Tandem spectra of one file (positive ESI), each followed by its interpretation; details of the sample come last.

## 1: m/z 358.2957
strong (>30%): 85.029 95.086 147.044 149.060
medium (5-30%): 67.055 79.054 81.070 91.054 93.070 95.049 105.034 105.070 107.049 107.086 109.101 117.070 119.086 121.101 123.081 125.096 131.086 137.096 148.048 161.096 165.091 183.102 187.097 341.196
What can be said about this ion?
Tentative composition C20H40NO4+. This scan alone may not settle the call. RT 3.6 min.
Annotated peaks: 67.055 = C5H7+; 79.054 = C6H7+; 81.070 = C6H9+; 85.029 = C4H5O2+; 91.054 = C7H7+; 93.070 = C7H9+; 95.049 = C6H7O+; 95.086 = C7H11+; 105.034 = C7H5O+; 105.070 = C8H9+; 107.049 = C7H7O+; 107.086 = C8H11+; 109.101 = C8H13+; 117.070 = C9H9+; 119.086 = C9H11+; 121.101 = C9H13+; 123.081 = C8H11O+; 125.096 = C8H13O+; 131.086 = C10H11+; 137.096 = C9H13O+; 149.060 = C9H9O2+; 161.096 = C11H13O+; 165.091 = C10H13O2+; 183.102 = C10H15O3+; 187.097 = C9H15O4+

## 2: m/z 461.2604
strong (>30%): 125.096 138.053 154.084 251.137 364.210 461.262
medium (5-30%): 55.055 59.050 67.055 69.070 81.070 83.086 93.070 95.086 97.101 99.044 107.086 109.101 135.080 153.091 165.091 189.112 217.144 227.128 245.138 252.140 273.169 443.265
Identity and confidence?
Fragments with one fitting formula: 109.101 C8H13+, 107.086 C8H11+, 97.101 C7H13+, 95.086 C7H11+, 93.070 C7H9+, 83.086 C6H11+, 81.070 C6H9+, 69.070 C5H9+, 67.055 C5H7+, 59.050 C3H7O+, 55.055 C4H7+. No formula scored well. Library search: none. RT 3.6 min.

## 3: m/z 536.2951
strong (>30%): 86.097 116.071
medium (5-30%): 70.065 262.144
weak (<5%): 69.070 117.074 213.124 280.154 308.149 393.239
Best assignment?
Fragments with one fitting formula: 116.071 C5H10NO2+, 86.097 C5H12N+, 70.065 C4H8N+. Candidate ion formulas, none certain: C27H42N3O8+ (score 0.14, explains 92%). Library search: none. RT 3.7 min.

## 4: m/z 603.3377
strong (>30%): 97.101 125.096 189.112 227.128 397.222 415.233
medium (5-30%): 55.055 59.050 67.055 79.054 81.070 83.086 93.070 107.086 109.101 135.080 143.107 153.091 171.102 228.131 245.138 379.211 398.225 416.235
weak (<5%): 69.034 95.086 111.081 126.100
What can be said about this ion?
Tentative composition C30H51O12+. RT 3.7 min.
Annotated peaks: 55.055 = C4H7+; 59.050 = C3H7O+; 67.055 = C5H7+; 69.034 = C4H5O+; 79.054 = C6H7+; 81.070 = C6H9+; 83.086 = C6H11+; 93.070 = C7H9+; 95.086 = C7H11+; 97.101 = C7H13+; 107.086 = C8H11+; 109.101 = C8H13+; 111.081 = C7H11O+; 125.096 = C8H13O+; 135.080 = C9H11O+; 143.107 = C8H15O2+; 153.091 = C9H13O2+; 171.102 = C9H15O3+; 189.112 = C9H17O4+; 227.128 = C12H19O4+; 245.138 = C12H21O5+; 379.211 = C21H31O6+; 397.222 = C21H33O7+; 415.233 = C21H35O8+

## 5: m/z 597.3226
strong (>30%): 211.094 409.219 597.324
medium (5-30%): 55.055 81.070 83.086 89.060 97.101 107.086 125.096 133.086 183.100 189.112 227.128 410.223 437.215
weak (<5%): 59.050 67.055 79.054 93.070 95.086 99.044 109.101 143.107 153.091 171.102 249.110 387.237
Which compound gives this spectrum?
Tentative composition C29H50NaO11+. RT 3.6 min.
Annotated peaks: 55.055 = C4H7+; 59.050 = C3H7O+; 67.055 = C5H7+; 79.054 = C6H7+; 81.070 = C6H9+; 83.086 = C6H11+; 89.060 = C4H9O2+; 93.070 = C7H9+; 95.086 = C7H11+; 97.101 = C7H13+; 99.044 = C5H7O2+; 107.086 = C8H11+; 109.101 = C8H13+; 125.096 = C8H13O+; 133.086 = C6H13O3+; 143.107 = C8H15O2+; 153.091 = C9H13O2+; 171.102 = C9H15O3+; 183.100 = C8H16NaO3+; 189.112 = C9H17O4+; 211.094 = C9H16NaO4+; 227.128 = C12H19O4+; 249.110 = C12H18NaO4+; 409.219 = C20H34NaO7+; 437.215 = C21H34NaO8+; 597.324 = C29H50NaO11+ (precursor)

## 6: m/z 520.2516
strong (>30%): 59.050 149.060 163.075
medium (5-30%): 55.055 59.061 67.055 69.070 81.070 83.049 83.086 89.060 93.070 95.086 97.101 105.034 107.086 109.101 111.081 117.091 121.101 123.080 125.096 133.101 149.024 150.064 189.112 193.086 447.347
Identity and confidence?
Tentative composition C27H38NO9+. RT 3.6 min.
Annotated peaks: 55.055 = C4H7+; 59.050 = C3H7O+; 67.055 = C5H7+; 69.070 = C5H9+; 81.070 = C6H9+; 83.049 = C5H7O+; 83.086 = C6H11+; 89.060 = C4H9O2+; 93.070 = C7H9+; 95.086 = C7H11+; 97.101 = C7H13+; 105.034 = C7H5O+; 107.086 = C8H11+; 109.101 = C8H13+; 111.081 = C7H11O+; 117.091 = C6H13O2+; 121.101 = C9H13+; 123.080 = C8H11O+; 125.096 = C8H13O+; 133.101 = C10H13+; 149.024 = C8H5O3+; 149.060 = C9H9O2+; 163.075 = C10H11O2+; 189.112 = C9H17O4+; 193.086 = C11H13O3+

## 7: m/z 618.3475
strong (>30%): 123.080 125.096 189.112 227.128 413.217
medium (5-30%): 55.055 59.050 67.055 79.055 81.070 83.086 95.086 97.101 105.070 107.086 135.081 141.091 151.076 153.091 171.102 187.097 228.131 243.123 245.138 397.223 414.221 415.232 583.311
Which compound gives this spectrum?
Mass differences fit H2O + NH3 to 583.311. Fragments with one fitting formula: 107.086 C8H11+, 105.070 C8H9+, 97.101 C7H13+, 95.086 C7H11+, 83.086 C6H11+, 81.070 C6H9+, 79.055 C6H7+, 67.055 C5H7+, 59.050 C3H7O+, 55.055 C4H7+. Candidate ion formulas, none certain: C30H52NO12+ (score 0.39, explains 93%). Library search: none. RT 3.6 min.

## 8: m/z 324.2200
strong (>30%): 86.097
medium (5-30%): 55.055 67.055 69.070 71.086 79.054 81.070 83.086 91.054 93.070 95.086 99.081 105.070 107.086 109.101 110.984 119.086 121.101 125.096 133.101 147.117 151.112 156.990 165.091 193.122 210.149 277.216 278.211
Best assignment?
Fragments with one fitting formula: 147.117 C11H15+, 133.101 C10H13+, 121.101 C9H13+, 119.086 C9H11+, 109.101 C8H13+, 107.086 C8H11+, 105.070 C8H9+, 95.086 C7H11+, 93.070 C7H9+, 91.054 C7H7+, 86.097 C5H12N+, 83.086 C6H11+, 81.070 C6H9+, 79.054 C6H7+, 71.086 C5H11+, 69.070 C5H9+, 67.055 C5H7+, 55.055 C4H7+. Candidate ion formulas, none certain: C15H34NO4S+ (score 0.14, explains 76%). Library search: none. RT 3.6 min.

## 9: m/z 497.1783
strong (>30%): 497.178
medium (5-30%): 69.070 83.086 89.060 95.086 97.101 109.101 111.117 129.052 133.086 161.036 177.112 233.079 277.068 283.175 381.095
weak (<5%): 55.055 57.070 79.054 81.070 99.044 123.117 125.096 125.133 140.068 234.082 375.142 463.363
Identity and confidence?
Ion C25H30NaO9+, likely [M+Na]+ of C25H30O9; structure open. This scan alone may not settle the call. RT 3.6 min.
Annotated peaks: 55.055 = C4H7+; 57.070 = C4H9+; 69.070 = C5H9+; 79.054 = C6H7+; 81.070 = C6H9+; 83.086 = C6H11+; 89.060 = C4H9O2+; 95.086 = C7H11+; 97.101 = C7H13+; 99.044 = C5H7O2+; 109.101 = C8H13+; 111.117 = C8H15+; 123.117 = C9H15+; 125.096 = C8H13O+; 125.133 = C9H17+; 129.052 = C4H10NaO3+; 133.086 = C6H13O3+; 177.112 = C8H17O4+; 233.079 = C11H14NaO4+; 277.068 = C12H14NaO6+; 375.142 = C18H24NaO7+; 381.095 = C19H18NaO7+; 497.178 = C25H30NaO9+ (precursor)

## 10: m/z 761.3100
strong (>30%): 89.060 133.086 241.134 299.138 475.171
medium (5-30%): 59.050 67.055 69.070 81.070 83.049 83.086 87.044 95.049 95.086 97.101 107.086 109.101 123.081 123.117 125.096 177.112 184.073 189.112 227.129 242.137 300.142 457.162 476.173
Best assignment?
Fragments with one fitting formula: 123.117 C9H15+, 123.081 C8H11O+, 109.101 C8H13+, 107.086 C8H11+, 97.101 C7H13+, 95.086 C7H11+, 89.060 C4H9O2+, 87.044 C4H7O2+, 83.086 C6H11+, 81.070 C6H9+, 69.070 C5H9+, 67.055 C5H7+, 59.050 C3H7O+. No formula scored well. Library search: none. RT 3.7 min.

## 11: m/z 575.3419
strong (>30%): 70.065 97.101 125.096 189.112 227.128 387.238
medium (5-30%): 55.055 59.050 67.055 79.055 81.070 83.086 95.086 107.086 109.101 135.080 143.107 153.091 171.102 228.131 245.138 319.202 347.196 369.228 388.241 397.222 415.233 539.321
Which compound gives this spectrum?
Fragments with one fitting formula: 109.101 C8H13+, 107.086 C8H11+, 97.101 C7H13+, 95.086 C7H11+, 83.086 C6H11+, 81.070 C6H9+, 79.055 C6H7+, 70.065 C4H8N+, 67.055 C5H7+, 59.050 C3H7O+, 55.055 C4H7+. Candidate ion formulas, none certain: C30H47N4O7+ (score 0.09, explains 100%). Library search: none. RT 3.6 min.

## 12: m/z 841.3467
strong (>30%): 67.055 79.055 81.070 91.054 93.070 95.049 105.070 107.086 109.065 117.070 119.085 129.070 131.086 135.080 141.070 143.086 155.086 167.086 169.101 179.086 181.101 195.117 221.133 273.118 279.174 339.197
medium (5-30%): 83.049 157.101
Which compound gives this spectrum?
Fragments with one fitting formula: 169.101 C13H13+, 157.101 C12H13+, 155.086 C12H11+, 143.086 C11H11+, 141.070 C11H9+, 131.086 C10H11+, 129.070 C10H9+, 119.085 C9H11+, 117.070 C9H9+, 107.086 C8H11+, 105.070 C8H9+, 93.070 C7H9+, 91.054 C7H7+, 81.070 C6H9+, 79.055 C6H7+, 67.055 C5H7+. No formula scored well. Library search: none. RT 3.6 min.

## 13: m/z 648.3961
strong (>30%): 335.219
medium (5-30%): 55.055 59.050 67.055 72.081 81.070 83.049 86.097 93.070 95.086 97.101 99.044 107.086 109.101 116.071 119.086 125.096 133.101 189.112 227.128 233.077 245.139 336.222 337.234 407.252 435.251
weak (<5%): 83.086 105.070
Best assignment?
Tentative composition C32H58NO12+. This scan alone may not settle the call. RT 3.7 min.

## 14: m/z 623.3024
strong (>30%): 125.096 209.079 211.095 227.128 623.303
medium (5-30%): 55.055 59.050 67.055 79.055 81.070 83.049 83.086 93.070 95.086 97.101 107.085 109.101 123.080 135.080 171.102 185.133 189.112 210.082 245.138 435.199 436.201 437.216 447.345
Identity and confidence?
Tentative composition C30H48NaO12+. RT 3.6 min.
Annotated peaks: 55.055 = C4H7+; 59.050 = C3H7O+; 67.055 = C5H7+; 79.055 = C6H7+; 81.070 = C6H9+; 83.049 = C5H7O+; 83.086 = C6H11+; 93.070 = C7H9+; 95.086 = C7H11+; 97.101 = C7H13+; 107.085 = C8H11+; 109.101 = C8H13+; 123.080 = C8H11O+; 125.096 = C8H13O+; 135.080 = C9H11O+; 171.102 = C9H15O3+; 185.133 = C14H17+; 189.112 = C9H17O4+; 209.079 = C9H14NaO4+; 211.095 = C9H16NaO4+; 227.128 = C12H19O4+; 245.138 = C12H21O5+; 623.303 = C30H48NaO12+ (precursor)

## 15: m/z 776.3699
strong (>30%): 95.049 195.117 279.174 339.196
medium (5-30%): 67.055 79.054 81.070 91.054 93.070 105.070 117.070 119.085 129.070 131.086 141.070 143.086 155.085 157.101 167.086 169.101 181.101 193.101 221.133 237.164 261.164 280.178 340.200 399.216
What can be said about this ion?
Ion C36H58NO17+, likely [M+NH4]+ of C36H54O17; structure open. RT 3.6 min.
Annotated peaks: 67.055 = C5H7+; 79.054 = C6H7+; 81.070 = C6H9+; 91.054 = C7H7+; 93.070 = C7H9+; 95.049 = C6H7O+; 105.070 = C8H9+; 117.070 = C9H9+; 119.085 = C9H11+; 129.070 = C10H9+; 131.086 = C10H11+; 141.070 = C11H9+; 143.086 = C11H11+; 155.085 = C12H11+; 157.101 = C12H13+; 167.086 = C13H11+; 169.101 = C13H13+; 181.101 = C14H13+; 193.101 = C15H13+; 195.117 = C15H15+; 221.133 = C17H17+; 237.164 = C18H21+; 261.164 = C20H21+; 279.174 = C20H23O+; 339.196 = C22H27O3+; 399.216 = C24H31O5+

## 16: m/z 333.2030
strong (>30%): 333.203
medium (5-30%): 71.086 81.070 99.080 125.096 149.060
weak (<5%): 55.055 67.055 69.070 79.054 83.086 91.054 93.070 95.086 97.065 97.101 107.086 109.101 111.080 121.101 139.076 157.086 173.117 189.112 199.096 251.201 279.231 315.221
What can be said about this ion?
Fragments with one fitting formula: 157.086 C8H13O3+, 121.101 C9H13+, 109.101 C8H13+, 107.086 C8H11+, 97.101 C7H13+, 97.065 C6H9O+, 95.086 C7H11+, 93.070 C7H9+, 91.054 C7H7+, 83.086 C6H11+, 81.070 C6H9+, 79.054 C6H7+, 71.086 C5H11+, 69.070 C5H9+, 67.055 C5H7+, 55.055 C4H7+. Candidate ion formulas, none certain: C15H29N2O6+ (score 0.11, explains 90%). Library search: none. RT 3.6 min.

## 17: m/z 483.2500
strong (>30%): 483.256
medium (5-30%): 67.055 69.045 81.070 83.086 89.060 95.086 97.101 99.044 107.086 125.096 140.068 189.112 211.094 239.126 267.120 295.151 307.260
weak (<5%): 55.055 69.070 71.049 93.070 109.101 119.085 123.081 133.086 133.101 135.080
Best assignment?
Fragments with one fitting formula: 133.101 C10H13+, 119.085 C9H11+, 109.101 C8H13+, 107.086 C8H11+, 97.101 C7H13+, 95.086 C7H11+, 93.070 C7H9+, 89.060 C4H9O2+, 83.086 C6H11+, 81.070 C6H9+, 71.049 C4H7O+, 69.070 C5H9+, 69.045 C3H5N2+, 67.055 C5H7+, 55.055 C4H7+. No formula scored well. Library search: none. RT 3.7 min.

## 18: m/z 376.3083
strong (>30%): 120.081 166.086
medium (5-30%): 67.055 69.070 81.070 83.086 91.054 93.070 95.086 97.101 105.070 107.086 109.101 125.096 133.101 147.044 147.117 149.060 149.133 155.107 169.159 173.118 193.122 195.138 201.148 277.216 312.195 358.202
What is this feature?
Tentative composition C20H42NO5+. This scan alone may not settle the call. RT 3.6 min.
Annotated peaks: 67.055 = C5H7+; 69.070 = C5H9+; 81.070 = C6H9+; 83.086 = C6H11+; 91.054 = C7H7+; 93.070 = C7H9+; 95.086 = C7H11+; 97.101 = C7H13+; 105.070 = C8H9+; 107.086 = C8H11+; 109.101 = C8H13+; 125.096 = C8H13O+; 133.101 = C10H13+; 147.117 = C11H15+; 149.060 = C9H9O2+; 149.133 = C11H17+; 155.107 = C9H15O2+; 166.086 = C9H12NO2+; 169.159 = C11H21O+; 173.118 = C9H17O3+; 193.122 = C12H17O2+; 195.138 = C12H19O2+; 201.148 = C11H21O3+; 277.216 = C18H29O2+ (C2H13NO3 lost)

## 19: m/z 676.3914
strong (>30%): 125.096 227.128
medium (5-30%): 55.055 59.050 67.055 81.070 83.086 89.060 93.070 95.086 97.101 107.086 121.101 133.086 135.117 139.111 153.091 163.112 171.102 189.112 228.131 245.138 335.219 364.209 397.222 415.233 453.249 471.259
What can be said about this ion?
Fragments with one fitting formula: 135.117 C10H15+, 121.101 C9H13+, 107.086 C8H11+, 97.101 C7H13+, 95.086 C7H11+, 93.070 C7H9+, 89.060 C4H9O2+, 83.086 C6H11+, 81.070 C6H9+, 67.055 C5H7+, 59.050 C3H7O+, 55.055 C4H7+. Candidate ion formulas, none certain: C33H58NO13+ (score 0.39, explains 92%). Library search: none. RT 3.6 min.

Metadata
Sample origin: Homo sapiens
MS platform: Q Exactive
Time: day 14
Material: feces
Extract: ethanol-water (9:1)
Method: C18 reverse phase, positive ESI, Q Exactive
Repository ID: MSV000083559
